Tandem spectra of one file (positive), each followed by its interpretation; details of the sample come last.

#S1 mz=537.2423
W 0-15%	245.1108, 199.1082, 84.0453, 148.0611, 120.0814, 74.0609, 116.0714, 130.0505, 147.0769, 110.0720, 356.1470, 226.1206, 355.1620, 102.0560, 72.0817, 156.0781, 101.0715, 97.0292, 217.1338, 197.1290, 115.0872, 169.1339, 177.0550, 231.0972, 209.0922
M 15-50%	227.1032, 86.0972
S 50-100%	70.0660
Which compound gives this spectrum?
Low-mass fragments fit 148.0611 C5H10NO4+, 147.0769 C5H11N2O3+, 130.0505 C5H8NO3+, 120.0814 C8H10N+, 116.0714 C5H10NO2+, 110.0720 C5H8N3+, 101.0715 C4H9N2O+, 97.0292 C5H5O2+, 86.0972 C5H12N+, 84.0453 C4H6NO+, 74.0609 C3H8NO+, 72.0817 C4H10N+, 70.0660 C4H8N+. Possible markers: 86.0972 (leucine or isoleucine immonium), 70.0660 (proline immonium). Elutes at 7.3 min.

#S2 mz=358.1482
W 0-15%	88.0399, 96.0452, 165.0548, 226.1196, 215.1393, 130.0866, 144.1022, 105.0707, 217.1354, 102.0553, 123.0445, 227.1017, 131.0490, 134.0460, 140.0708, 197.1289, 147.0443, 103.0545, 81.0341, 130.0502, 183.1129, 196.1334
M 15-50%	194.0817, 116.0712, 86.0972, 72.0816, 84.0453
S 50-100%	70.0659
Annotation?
Tentative formulas, best first: C16H24NO8+ (85% of fragment height). Low-mass fragments fit 144.1022 C7H14NO2+, 140.0708 C7H10NO2+, 130.0866 C6H12NO2+, 130.0502 C5H8NO3+, 123.0445 C7H7O2+, 116.0712 C5H10NO2+, 105.0707 C8H9+, 103.0545 C8H7+, 102.0553 C4H8NO2+, 96.0452 C5H6NO+, 88.0399 C3H6NO2+, 86.0972 C5H12N+, 84.0453 C4H6NO+, 81.0341 C5H5O+, 72.0816 C4H10N+, 70.0659 C4H8N+. Possible markers: 86.0972 (leucine or isoleucine immonium), 84.0453 (glutamate or glutamine fragment), 70.0659 (proline immonium). Elutes at 7.3 min.

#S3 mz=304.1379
W 0-15%	194.1181 [C11H16NO2+ (loss of C2H6O5)], 76.0401 [C2H6NO2+], 86.0972 [C5H12N+], 212.1288 [C11H18NO3+ (loss of C2H4O4)], 286.1064, 114.0920 [C6H12NO+ (loss of C7H10O6)], 160.0975 [C7H14NO3+ (loss of C6H8O4)], 230.1398 [C11H20NO4+ (loss of C2H2O3)], 98.0971 [C6H12N+], 97.0291 [C5H5O2+], 69.0707, 268.0923, 99.1004, 206.0820, 142.0868, 258.1898, 132.1025
M 15-50%	258.1349 [C12H20NO5+ (loss of CH2O2)]
S 50-100%	144.1023 [C7H14NO2+ (loss of C6H8O5)], 145.1059
What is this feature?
Best ion formula, uncertain: C13H22NO7+. Confidence 0.60. Elutes at 7.3 min.

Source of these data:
Source given for the study: cereal vinegar sediment (food)
MS platform: Q Exactive HF-X
Preparation in this study: 100 mg sediment extracted with 80% methanol containing 2-chlorophenylalanine, bead grinding, ultrasonication, centrifugation, 0.22 um filtration. Vanquish UHPLC, HSS T3 column, Q Exactive HF-X, positive mode, DDA HCD.
Study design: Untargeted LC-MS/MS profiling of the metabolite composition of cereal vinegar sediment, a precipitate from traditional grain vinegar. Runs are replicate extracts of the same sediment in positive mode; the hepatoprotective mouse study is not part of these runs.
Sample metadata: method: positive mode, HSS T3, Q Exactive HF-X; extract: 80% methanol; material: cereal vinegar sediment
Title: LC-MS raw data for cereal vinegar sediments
